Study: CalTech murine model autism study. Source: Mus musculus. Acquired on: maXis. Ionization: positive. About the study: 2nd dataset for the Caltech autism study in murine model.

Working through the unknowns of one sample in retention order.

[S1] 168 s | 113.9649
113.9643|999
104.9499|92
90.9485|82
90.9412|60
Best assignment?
Reads as iron adduct ion (FeC2H4NO+). This scan alone may not settle the call.

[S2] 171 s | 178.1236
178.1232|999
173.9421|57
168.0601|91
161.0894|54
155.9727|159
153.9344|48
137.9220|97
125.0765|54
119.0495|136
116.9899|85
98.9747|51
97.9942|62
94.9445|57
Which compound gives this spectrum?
Tentative composition C11H16NO+. This scan alone may not settle the call.

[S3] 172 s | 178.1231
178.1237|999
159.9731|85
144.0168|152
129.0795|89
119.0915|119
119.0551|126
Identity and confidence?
Tentative composition C11H16NO+. This scan alone may not settle the call.

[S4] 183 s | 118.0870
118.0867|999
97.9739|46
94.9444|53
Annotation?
Tentative composition C5H12NO2+. This scan alone may not settle the call.

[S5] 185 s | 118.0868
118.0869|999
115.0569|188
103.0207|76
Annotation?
Tentative composition C5H12NO2+. This scan alone may not settle the call.

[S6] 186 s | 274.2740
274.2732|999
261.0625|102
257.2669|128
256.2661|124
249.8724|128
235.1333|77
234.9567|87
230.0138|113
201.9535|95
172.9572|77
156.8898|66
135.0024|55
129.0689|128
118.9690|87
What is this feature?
Tentative composition C16H36NO2+.

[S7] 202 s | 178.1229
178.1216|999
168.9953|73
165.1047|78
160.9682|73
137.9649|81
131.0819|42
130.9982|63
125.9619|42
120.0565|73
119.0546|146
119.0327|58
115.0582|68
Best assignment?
Tentative composition C11H16NO+. This scan alone may not settle the call.

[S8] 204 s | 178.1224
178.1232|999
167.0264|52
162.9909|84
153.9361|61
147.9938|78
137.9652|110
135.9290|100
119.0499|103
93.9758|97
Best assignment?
Tentative composition C11H16NO+.

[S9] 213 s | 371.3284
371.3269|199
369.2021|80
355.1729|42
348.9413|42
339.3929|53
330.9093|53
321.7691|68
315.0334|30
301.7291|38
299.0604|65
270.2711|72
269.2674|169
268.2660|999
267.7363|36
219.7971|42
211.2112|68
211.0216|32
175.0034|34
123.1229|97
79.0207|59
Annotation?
Tentative composition C21H43N2O3+. This scan alone may not settle the call.

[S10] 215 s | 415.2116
415.2110|312 (precursor)
396.3546|57
389.8429|45
380.3325|51
359.9330|59
283.9215|61
281.1452|64
278.7993|47
267.0524|47
261.0363|57
210.0083|52
178.8740|69
176.1125|44
141.1292|54
135.0824|165
131.0703|45 (C6H11O3+)
130.0617|49
124.0487|57
120.0921|62
119.0853|999 (C9H11+)
116.8861|52
81.0350|45
Annotation?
C24H31O6+; most likely C24H30O6 as [M+H]+. No structure assigned.

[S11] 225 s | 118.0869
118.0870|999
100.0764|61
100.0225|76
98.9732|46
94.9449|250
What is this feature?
Tentative composition C5H12NO2+.

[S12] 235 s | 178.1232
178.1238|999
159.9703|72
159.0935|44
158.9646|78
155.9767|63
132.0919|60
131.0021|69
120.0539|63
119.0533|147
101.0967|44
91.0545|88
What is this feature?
Tentative composition C11H16NO+. This scan alone may not settle the call.

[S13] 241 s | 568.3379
568.3381|737
527.9870|52
508.9332|50
470.0038|66
405.9064|54
393.8532|48
385.2749|344 (C25H37O3+)
384.9825|50
367.4250|67
342.9258|58
328.8327|56
287.9335|54
267.1040|54
247.1767|99
235.9296|54
213.1633|54 (C16H21+)
211.0172|52
209.1199|50
185.0780|133
184.0737|999 (C5H15NO4P+)
146.9827|60 (C4H4O4P+)
119.0475|60
Which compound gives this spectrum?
A weak lead: LPC 22:6, C30H50NO7P, [M+H]+.

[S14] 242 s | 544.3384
544.3362|440 (precursor)
498.4885|86
469.2371|77
416.7547|77
408.7704|74
404.4885|95
389.3417|71 (C26H45O2+)
361.0426|83
345.7940|71
315.8352|106
304.8198|103
291.8399|71
279.8253|77
256.9613|92
249.9978|86
185.0757|74
184.0720|999 (C5H15NO4P+)
145.0622|100
135.0097|112
125.0026|71
109.1031|89
87.0464|98
Best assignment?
A weak lead: LPC 20:4, C28H50NO7P, [M+H]+.

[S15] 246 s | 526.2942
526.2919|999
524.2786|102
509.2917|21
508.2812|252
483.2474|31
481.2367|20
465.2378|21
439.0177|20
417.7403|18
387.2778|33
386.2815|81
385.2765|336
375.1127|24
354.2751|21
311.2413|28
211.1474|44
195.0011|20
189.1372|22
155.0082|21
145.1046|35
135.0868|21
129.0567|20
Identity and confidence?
Tentative composition C27H45NO7P+.

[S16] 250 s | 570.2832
570.2845|999 (precursor)
568.3427|709
553.2729|60
552.2776|265
483.2505|77 (C25H40O7P+ (C3H5NO2 lost))
465.2369|60 (C25H38O6P+)
398.2658|67
386.2829|146 (C21H41NO3P+)
385.2763|763
311.2334|98 (C15H36O4P+)
293.2246|135
269.2300|63
260.0525|102 (C6H15NO8P+)
212.1530|63
184.0745|405 (C12H10NO+)
173.0221|113
155.0098|79 (C3H8O5P+)
131.0863|70 (C10H11+)
106.0505|393 (C3H8NO3+)
104.1083|100
93.0705|98 (C7H9+)
88.0415|158
Which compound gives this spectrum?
A weak lead: LPS 22:6, C28H44NO9P, [M+H]+.

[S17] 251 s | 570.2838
570.2836|999 (precursor)
568.3439|257
553.2845|103
552.2731|407 (C28H43NO8P+ (H2O lost))
484.2617|58
465.2458|62
398.2644|145
386.2787|160
385.2756|805 (C25H37O3+)
312.2467|100
311.2393|66
289.0972|78 (C16H18O3P+)
260.0499|110
227.1415|73
184.0766|106 (C12H10NO+)
173.0209|199 (C3H10O6P+)
171.1177|63 (C13H15+)
156.0637|88
155.0105|94 (C3H8O5P+)
106.0511|317
98.9840|69 (H4O4P+)
88.0404|198 (C3H6NO2+)
Identity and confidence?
Probably LPS 22:6, C28H44NO9P, as [M+H]+.

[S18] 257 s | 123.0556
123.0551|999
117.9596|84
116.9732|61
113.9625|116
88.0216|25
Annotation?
C6H7N2O+; most likely C6H6N2O as [M+H]+. No structure assigned.

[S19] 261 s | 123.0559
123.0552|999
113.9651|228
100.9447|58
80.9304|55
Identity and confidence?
Tentative composition C6H7N2O+. This scan alone may not settle the call.

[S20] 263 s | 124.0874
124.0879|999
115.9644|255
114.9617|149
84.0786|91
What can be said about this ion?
Tentative composition C6H10N3+. This scan alone may not settle the call.

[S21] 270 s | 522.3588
522.3541|419 (precursor)
518.9810|27
479.8907|19
466.7716|28
446.4322|32
433.1244|21
428.9088|20
366.8328|24
364.9590|26
340.2989|30
339.2794|32
331.0126|20
314.8089|25
258.9022|20
229.9239|26
212.9129|26
212.8960|29
186.0806|43
185.0788|59
184.0747|999 (C12H10NO+)
173.0224|23
125.0000|53 (C2H6O4P+)
What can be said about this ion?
The ion is C26H53NO7P+. This scan alone may not settle the call.

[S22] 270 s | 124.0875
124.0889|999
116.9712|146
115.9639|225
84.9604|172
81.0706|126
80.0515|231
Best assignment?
Tentative composition C6H10N3+. This scan alone may not settle the call.
